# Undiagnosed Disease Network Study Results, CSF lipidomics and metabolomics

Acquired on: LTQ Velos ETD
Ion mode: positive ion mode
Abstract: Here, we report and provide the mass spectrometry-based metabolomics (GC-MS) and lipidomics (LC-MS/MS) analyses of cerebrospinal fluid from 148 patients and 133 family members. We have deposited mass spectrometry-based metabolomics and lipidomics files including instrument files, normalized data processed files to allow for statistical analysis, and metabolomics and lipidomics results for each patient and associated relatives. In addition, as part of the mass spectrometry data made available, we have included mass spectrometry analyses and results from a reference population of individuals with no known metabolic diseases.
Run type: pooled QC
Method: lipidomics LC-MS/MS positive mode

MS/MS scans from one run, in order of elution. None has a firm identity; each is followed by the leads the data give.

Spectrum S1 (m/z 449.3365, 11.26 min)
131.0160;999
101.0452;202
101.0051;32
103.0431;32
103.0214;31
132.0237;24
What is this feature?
Ion formula probably C26H45N2O4+. A better scan would help confirm this. Much of the strong signal is not assigned to this ion.

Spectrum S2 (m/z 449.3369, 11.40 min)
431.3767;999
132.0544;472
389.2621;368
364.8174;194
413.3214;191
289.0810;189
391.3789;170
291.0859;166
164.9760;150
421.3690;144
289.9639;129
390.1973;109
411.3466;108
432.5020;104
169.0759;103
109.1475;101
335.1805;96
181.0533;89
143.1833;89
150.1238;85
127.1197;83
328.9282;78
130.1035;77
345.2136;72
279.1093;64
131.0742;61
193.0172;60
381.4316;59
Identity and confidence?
Ion formula probably C26H45N2O4+. A better scan would help confirm this. Much of the strong signal is not assigned to this ion.

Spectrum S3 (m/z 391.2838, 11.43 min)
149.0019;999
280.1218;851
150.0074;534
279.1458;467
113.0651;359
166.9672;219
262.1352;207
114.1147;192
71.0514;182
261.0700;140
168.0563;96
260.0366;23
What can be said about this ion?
Ion formula C24H39O4+; adduct and structure open. A better scan would help confirm this. Much of the strong signal is not assigned to this ion.

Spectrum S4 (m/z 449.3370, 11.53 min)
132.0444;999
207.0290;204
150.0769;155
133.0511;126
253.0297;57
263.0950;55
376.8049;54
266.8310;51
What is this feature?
Ion formula probably C26H45N2O4+. A better scan would help confirm this.
Fragment ions: 132.0444 C8H6NO+ | 150.0769 C5H12NO4+

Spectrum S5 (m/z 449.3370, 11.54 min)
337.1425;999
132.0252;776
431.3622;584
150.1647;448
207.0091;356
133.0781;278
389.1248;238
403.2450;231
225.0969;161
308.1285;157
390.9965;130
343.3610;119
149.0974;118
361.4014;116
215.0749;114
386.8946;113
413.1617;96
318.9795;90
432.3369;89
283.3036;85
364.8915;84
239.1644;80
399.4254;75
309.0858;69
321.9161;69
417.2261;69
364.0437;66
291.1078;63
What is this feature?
Ion formula probably C26H45N2O4+. A better scan would help confirm this. Much of the strong signal is not assigned to this ion.

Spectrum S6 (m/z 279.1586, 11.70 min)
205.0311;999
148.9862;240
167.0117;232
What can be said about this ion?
Ion formula probably C16H23O4+. Much of the strong signal is not assigned to this ion.

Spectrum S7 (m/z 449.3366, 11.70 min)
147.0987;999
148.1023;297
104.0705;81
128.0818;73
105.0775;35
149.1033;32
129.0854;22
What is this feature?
Ion formula probably C26H45N2O4+. A better scan would help confirm this. Much of the strong signal is not assigned to this ion.

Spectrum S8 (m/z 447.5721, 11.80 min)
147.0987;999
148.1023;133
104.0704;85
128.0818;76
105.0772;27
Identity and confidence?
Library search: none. Formula: undetermined. Low-mass fragments fit 128.0818 C5H10N3O+, 104.0704 C4H10NO2+.

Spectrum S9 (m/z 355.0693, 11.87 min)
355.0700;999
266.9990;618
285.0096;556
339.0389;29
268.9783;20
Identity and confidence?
Likely siloxane background ion.

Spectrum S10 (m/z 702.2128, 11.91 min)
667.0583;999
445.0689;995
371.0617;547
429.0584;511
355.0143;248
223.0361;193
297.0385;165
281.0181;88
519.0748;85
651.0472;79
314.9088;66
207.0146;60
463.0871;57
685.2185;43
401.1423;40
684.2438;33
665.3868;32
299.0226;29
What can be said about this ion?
Likely siloxane background ion. A better scan would help confirm this.

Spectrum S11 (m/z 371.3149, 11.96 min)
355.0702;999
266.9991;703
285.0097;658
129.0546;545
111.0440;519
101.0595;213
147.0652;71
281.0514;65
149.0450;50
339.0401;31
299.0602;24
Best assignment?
Ion formula C22H43O4+; adduct and structure open. A better scan would help confirm this. Much of the strong signal is not assigned to this ion.

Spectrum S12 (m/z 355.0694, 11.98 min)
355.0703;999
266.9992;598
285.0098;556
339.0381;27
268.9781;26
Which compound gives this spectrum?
Likely siloxane background ion.

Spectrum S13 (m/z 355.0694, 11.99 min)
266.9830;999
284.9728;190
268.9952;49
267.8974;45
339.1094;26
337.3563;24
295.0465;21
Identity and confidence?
Likely inorganic or metal-containing ion.

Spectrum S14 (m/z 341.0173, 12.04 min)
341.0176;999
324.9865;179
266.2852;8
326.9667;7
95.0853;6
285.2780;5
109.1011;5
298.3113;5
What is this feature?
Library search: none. Ranked ion formulas (unconfirmed): C14H14ClN2O2S2+ (score 0.35, explains 64%); C10H15O9P2+ (score 0.13, explains 64%).

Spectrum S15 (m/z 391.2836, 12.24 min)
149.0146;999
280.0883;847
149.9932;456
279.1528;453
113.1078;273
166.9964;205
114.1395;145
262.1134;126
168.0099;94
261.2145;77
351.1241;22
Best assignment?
Ion formula probably C24H39O4+. A better scan would help confirm this. Much of the strong signal is not assigned to this ion.

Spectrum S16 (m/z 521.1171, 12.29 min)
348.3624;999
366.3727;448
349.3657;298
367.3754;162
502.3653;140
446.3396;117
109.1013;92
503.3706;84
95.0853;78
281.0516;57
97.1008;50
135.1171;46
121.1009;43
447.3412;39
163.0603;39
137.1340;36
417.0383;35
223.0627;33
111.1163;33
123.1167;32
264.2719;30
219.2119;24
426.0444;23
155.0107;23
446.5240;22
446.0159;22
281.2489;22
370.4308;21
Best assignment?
Likely siloxane background ion. A better scan would help confirm this.

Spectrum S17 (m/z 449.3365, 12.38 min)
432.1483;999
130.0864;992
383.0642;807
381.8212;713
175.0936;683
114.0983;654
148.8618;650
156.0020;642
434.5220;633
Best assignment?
Ion formula probably C26H45N2O4+. A better scan would help confirm this.

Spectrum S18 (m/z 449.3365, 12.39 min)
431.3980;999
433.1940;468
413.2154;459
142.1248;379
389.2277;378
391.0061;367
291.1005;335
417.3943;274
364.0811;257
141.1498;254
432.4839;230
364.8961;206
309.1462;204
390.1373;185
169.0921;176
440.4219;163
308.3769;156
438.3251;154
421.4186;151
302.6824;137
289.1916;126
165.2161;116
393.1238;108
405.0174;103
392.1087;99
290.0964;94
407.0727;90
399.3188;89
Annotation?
Ion formula probably C26H45N2O4+. A better scan would help confirm this. Much of the strong signal is not assigned to this ion.

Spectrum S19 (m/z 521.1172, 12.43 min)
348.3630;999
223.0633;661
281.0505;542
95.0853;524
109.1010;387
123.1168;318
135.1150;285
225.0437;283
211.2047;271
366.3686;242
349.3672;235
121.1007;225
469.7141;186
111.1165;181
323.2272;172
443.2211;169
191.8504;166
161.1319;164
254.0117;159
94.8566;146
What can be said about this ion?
Likely siloxane background ion. A better scan would help confirm this.
